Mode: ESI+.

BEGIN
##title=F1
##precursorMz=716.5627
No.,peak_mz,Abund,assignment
1,280.2983,11,
2,285.2452,25,
3,311.2572,19,
4,313.2747,56,C19H37O3+
5,327.2876,26,
6,339.2895,317,C21H39O3+
7,378.2776,134,C19H41NO4P+
8,390.2769,15,
9,404.2928,11,
10,406.3112,14,
11,462.2980,11,
12,523.4748,82,C33H63O4+
13,558.5114,15,
14,575.5366,117,
15,579.5365,999,C37H71O4+
16,698.5495,13,
17,714.2943,21,
18,716.5602,702,precursor
END
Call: Best ion formula, uncertain: C40H79NO7P+. This scan alone may not settle the call. It comes off at 440 s.

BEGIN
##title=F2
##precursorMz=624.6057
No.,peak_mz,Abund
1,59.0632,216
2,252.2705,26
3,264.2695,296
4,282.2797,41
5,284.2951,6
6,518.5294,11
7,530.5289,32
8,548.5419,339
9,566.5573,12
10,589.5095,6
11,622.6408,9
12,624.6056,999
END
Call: Likely inorganic or metal-containing ion. This scan alone may not settle the call. It comes off at 442 s.

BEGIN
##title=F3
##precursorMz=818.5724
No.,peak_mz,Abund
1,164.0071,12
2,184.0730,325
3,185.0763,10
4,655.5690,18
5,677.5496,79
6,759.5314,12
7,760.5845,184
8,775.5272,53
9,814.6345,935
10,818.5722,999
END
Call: Best ion formula, uncertain: C47H81NO8P+. This scan alone may not settle the call. It comes off at 443 s.

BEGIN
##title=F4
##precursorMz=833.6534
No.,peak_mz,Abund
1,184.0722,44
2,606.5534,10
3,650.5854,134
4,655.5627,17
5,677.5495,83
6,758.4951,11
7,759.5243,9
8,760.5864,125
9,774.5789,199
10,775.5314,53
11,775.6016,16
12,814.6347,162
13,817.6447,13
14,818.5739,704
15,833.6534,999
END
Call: Ion formula C47H91N2NaO6P+; adduct and structure open. It comes off at 444 s.

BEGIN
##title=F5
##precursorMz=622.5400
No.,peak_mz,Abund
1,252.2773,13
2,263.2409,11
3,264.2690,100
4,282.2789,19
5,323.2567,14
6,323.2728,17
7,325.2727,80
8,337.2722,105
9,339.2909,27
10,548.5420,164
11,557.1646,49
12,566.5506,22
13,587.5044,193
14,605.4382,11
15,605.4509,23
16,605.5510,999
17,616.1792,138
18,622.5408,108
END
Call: Ion formula C38H72NO5+; adduct and structure open. Some main peaks are unassigned, so the spectrum may be mixed. It comes off at 445 s.

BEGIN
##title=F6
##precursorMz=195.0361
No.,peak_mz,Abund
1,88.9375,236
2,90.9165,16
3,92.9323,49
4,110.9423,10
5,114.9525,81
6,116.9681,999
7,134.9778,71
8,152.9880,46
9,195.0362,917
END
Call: Likely inorganic or metal-containing ion. It comes off at 447 s.

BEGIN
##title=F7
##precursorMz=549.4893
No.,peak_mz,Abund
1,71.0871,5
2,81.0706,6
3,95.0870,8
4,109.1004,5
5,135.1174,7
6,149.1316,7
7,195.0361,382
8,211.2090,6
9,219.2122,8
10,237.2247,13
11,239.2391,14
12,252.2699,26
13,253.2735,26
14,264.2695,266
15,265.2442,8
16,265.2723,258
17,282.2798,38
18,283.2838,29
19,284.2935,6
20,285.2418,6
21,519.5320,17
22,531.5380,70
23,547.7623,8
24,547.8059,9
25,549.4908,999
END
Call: Best ion formula, uncertain: C35H65O4+. This ion alone may not settle the call. It comes off at 447 s.

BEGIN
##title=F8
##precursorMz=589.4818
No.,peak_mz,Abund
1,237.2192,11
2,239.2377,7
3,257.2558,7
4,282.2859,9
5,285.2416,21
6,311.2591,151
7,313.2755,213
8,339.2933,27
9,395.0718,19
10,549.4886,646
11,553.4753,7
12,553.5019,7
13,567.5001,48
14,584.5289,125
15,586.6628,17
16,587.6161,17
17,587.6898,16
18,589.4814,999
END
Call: Tentative formulas, best first: C37H65O5+ 0.36. It comes off at 447 s.

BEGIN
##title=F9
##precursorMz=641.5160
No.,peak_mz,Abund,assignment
1,285.2453,16,
2,293.2283,20,
3,311.2422,50,
4,311.2613,43,
5,313.2746,149,C19H37O3+
6,385.2759,11,
7,395.0786,13,
8,549.4899,308,C35H65O4+
9,549.5522,36,
10,567.5152,18,
11,584.5266,85,
12,587.6113,11,
13,588.5347,666,
14,589.3702,18,
15,589.4812,999,C37H65O5+
16,589.5341,440,
17,623.5030,21,
18,641.5144,334,precursor
END
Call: Best ion formula, uncertain: C41H69O5+. It comes off at 447 s.

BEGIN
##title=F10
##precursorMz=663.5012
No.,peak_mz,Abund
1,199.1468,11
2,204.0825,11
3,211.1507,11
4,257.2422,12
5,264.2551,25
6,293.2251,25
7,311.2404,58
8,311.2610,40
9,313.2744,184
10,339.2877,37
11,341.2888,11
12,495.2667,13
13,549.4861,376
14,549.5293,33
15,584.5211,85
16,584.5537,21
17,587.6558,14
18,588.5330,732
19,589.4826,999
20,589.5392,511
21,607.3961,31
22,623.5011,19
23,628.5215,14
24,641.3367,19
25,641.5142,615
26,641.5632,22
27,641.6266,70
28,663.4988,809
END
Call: Best ion formula, uncertain: C41H68NaO5+. This ion alone may not settle the call. It comes off at 448 s.

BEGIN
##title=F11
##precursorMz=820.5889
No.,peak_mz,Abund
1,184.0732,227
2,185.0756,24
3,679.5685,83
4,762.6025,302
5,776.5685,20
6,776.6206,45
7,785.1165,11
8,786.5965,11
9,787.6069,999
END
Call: Best ion formula, uncertain: C47H83NO8P+. Some main peaks are unassigned, so the spectrum may be mixed. It comes off at 448 s.

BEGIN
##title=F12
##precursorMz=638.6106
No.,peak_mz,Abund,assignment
1,195.0365,42,
2,217.0193,78,
3,250.2565,7,
4,262.2540,65,C18H32N+
5,264.2711,18,
6,269.0011,7,
7,280.2649,15,C18H34NO+
8,283.2648,153,C18H35O2+
9,308.3040,6,
10,311.2958,174,C20H39O2+
11,315.2830,11,
12,329.0114,30,
13,353.0418,9,
14,371.0542,191,
15,411.0490,21,
16,556.5458,23,C38H70NO+
17,565.0861,32,
18,574.4979,6,
19,574.5594,127,C38H72NO2+
20,575.5101,5,
21,638.6103,999,precursor
END
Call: Best ion formula, uncertain: C40H80NO4+. It comes off at 450 s.

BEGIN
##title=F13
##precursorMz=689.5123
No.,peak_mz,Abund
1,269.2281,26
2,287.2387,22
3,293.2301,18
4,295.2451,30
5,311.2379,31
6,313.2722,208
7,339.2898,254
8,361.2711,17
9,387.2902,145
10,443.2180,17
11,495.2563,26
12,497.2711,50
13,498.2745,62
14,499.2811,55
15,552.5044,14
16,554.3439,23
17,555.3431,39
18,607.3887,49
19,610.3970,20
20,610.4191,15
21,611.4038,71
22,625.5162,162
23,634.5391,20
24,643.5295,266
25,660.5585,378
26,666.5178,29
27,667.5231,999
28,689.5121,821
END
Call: Best ion formula, uncertain: C43H70NaO5+. This ion alone may not settle the call. Some main peaks are unassigned, so the spectrum may be mixed. It comes off at 453 s.

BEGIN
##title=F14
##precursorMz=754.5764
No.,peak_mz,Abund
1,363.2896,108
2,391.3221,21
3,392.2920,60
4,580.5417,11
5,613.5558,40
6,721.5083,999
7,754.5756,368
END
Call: Ion formula C43H81NO7P+; adduct and structure open. Some main peaks are unassigned, so the spectrum may be mixed. It comes off at 453 s.

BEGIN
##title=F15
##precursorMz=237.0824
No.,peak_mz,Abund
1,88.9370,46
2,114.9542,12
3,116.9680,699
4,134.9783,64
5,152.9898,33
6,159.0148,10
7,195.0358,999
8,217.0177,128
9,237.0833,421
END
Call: Likely calcium adduct ion: CaC8H21O3S+. It comes off at 454 s.

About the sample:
Organism or sample type: Rattus norvegicus
Preparation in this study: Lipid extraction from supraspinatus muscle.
Sample: health: rotator cuff tear; setting: right shoulder; time: 30 days after surgery; material: supraspinatus muscle
Dataset: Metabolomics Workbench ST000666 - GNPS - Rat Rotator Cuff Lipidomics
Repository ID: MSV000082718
